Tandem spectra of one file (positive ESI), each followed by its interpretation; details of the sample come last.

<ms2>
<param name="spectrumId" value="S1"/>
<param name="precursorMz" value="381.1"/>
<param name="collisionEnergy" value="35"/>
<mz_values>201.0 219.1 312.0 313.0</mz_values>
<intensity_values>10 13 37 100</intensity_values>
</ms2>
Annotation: Likely inorganic or metal-containing ion. Retention time: 6.7 min.

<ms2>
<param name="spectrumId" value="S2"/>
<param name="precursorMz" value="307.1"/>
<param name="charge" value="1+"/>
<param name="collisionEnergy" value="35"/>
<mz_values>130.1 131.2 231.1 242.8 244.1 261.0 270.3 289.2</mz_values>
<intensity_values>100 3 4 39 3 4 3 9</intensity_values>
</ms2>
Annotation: Likely multiply charged ion. Another ion of the same compound would help confirm this. Retention time: 7.2 min.

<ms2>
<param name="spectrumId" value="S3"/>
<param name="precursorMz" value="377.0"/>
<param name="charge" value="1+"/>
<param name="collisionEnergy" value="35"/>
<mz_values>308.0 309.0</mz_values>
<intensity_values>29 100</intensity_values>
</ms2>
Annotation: Likely inorganic or metal-containing ion. A better scan would help confirm this. Retention time: 8.3 min.

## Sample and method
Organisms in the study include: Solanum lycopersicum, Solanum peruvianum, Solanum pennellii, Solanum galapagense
Mass spectrometer: LTQ-FT (Thermo Fisher Scientific)
Run details: tissue: fruit; cultivar: LA1408; organism: Solanum galapagense
Study: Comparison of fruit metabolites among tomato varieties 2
